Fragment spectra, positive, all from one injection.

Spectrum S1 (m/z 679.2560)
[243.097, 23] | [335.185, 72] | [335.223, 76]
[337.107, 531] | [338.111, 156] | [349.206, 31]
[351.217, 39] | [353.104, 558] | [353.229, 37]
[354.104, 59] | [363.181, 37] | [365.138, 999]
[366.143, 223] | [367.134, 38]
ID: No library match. Candidate ion formulas, none certain: C33H43O15+ (score 0.22, explains 93%); C40H39O10+ (score 0.12, explains 93%). Observed at 314 s.

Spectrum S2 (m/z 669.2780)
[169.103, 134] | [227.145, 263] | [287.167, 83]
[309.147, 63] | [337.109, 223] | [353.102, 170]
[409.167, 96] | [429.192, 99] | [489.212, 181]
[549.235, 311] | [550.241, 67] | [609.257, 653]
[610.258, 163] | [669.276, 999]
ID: Tentative composition C30H46NaO15+. This scan alone may not settle the call. Observed at 321 s.
Peaks:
  169.103: C13H13+
  227.145: C16H19O+
  287.167: C18H23O3+
  429.192: C22H30NaO7+
  489.212: C24H34NaO9+ loss of C6H12O6
  669.276: C30H46NaO15+ precursor

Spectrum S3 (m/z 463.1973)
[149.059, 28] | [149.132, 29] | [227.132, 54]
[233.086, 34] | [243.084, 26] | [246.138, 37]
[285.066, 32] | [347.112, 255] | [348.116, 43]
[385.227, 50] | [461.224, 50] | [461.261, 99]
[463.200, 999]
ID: Tentative composition C22H32NaO9+. This scan alone may not settle the call. Observed at 322 s.
Peaks:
  347.112: C16H20NaO7+ loss of C6H12O2
  463.200: C22H32NaO9+ precursor

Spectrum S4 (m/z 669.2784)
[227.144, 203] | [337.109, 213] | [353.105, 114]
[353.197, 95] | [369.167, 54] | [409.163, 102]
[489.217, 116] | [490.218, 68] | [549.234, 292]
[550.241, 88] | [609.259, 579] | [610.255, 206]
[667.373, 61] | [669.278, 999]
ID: Tentative composition C30H46NaO15+. Observed at 322 s.
Peaks:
  227.144: C16H19O+
  369.167: C20H26NaO5+
  489.217: C19H37O14+ loss of C11H9NaO
  669.278: C30H46NaO15+ precursor

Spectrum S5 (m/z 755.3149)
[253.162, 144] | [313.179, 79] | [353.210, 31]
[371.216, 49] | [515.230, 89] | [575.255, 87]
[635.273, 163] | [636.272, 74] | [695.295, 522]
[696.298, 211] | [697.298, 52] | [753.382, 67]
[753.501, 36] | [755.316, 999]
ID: Tentative composition C34H52NaO17+. Observed at 329 s.
Peaks:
  253.162: C18H21O+
  371.216: C21H32NaO4+
  755.316: C34H52NaO17+ precursor

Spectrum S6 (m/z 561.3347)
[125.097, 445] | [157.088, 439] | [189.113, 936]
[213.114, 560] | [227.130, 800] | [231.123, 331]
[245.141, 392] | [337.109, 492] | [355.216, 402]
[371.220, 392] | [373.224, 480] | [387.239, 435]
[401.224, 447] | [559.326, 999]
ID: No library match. Candidate ion formulas, none certain: C31H49N2O5S+ (score 0.20, explains 100%). Observed at 333 s.

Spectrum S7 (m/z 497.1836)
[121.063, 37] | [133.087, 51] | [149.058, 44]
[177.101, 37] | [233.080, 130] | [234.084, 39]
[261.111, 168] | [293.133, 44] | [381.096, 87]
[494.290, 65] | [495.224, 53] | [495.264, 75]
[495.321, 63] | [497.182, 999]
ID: C25H30NaO9+; most likely C25H30O9 as [M+Na]+. No structure assigned. Class: Benzene and substituted derivatives. This scan alone may not settle the call. Observed at 336 s.
Peaks:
  121.063: C6H10NaO+
  133.087: C6H13O3+
  381.096: C19H18NaO7+ loss of C6H12O2
  497.182: C25H30NaO9+ precursor

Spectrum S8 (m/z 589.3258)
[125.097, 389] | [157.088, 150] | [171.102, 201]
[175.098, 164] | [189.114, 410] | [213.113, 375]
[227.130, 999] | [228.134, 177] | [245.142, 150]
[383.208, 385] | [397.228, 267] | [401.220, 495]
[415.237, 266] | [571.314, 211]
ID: Tentative composition C29H49O12+. Another ion of the same compound would help confirm this. Observed at 338 s.
Peaks:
  125.097: C8H13O+
  157.088: C8H13O3+
  171.102: C9H15O3+
  175.098: C8H15O4+
  189.114: C9H17O4+
  213.113: C11H17O4+
  227.130: C12H19O4+
  245.142: C12H21O5+
  383.208: C20H31O7+
  401.220: C20H33O8+ loss of C9H16O4
  415.237: C21H35O8+ loss of C8H14O4
  571.314: C29H47O11+ loss of H2O

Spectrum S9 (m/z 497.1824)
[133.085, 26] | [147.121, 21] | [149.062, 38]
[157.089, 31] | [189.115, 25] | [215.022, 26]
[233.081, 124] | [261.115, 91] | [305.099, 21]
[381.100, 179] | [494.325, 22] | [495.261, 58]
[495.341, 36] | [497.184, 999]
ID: Ion formula C25H30NaO9+; adduct and structure open. This scan alone may not settle the call. Observed at 338 s.

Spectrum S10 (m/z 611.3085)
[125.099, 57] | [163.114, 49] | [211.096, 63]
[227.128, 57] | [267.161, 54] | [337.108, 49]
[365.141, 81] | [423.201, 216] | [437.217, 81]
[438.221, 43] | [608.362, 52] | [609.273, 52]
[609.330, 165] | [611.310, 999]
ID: Tentative composition C29H48NaO12+. Observed at 340 s.
Peaks:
  267.161: C15H23O4+
  337.108: C11H22NaO10+
  611.310: C29H48NaO12+ precursor

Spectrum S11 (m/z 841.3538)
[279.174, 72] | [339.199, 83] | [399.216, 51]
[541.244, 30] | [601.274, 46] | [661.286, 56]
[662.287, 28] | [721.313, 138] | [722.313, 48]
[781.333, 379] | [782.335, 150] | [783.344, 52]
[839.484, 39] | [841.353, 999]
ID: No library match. No formula scored well. Mass differences fit C2H4O2 to 781.333, C6H12O6 to 661.286. Observed at 341 s.

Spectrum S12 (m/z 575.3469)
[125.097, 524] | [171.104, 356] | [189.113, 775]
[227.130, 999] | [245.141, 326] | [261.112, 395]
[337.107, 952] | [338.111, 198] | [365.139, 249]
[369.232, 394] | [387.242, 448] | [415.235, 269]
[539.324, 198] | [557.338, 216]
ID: Tentative composition C29H51O11+. Observed at 344 s.
Peaks:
  125.097: C8H13O+
  189.113: C9H17O4+
  227.130: C12H19O4+
  245.141: C12H21O5+
  261.112: C15H17O4+
  387.242: C20H35O7+ loss of C9H16O4
  415.235: C21H35O8+ loss of C8H16O3
  539.324: C29H47O9+ loss of 2 H2O
  557.338: C29H49O10+ loss of H2O

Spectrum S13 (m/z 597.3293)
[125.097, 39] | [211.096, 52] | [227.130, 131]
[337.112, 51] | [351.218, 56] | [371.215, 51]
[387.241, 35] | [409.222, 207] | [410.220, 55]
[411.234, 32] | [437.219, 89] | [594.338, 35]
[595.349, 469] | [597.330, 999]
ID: Ion formula C29H50NaO11+; adduct and structure open. Class: Glycerolipids. This scan alone may not settle the call. Observed at 345 s.
Peaks:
  125.097: C8H13O+
  227.130: C12H19O4+
  387.241: C20H35O7+
  437.219: C21H34NaO8+ loss of C8H16O3
  597.330: C29H50NaO11+ precursor

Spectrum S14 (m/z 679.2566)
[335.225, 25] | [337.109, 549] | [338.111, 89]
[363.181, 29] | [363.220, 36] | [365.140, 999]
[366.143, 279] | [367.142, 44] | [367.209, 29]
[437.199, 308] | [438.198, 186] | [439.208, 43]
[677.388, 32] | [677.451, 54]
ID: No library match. Candidate ion formulas, none certain: C40H39O10+ (score 0.13, explains 88%). Observed at 347 s.

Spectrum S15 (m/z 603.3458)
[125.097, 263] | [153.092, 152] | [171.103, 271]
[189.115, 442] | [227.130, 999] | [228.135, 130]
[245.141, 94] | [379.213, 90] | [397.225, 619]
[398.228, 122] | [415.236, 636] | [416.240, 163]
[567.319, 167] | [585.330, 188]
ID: Tentative composition C30H51O12+. Observed at 348 s.
Peaks:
  125.097: C8H13O+
  153.092: C9H13O2+
  171.103: C9H15O3+
  189.115: C9H17O4+
  227.130: C12H19O4+
  245.141: C12H21O5+
  379.213: C21H31O6+
  397.225: C21H33O7+
  415.236: C21H35O8+ loss of C9H16O4
  567.319: C30H47O10+ loss of 2 H2O
  585.330: C30H49O11+ loss of H2O

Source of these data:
Source: Homo sapiens
MS platform: maXis
Preparation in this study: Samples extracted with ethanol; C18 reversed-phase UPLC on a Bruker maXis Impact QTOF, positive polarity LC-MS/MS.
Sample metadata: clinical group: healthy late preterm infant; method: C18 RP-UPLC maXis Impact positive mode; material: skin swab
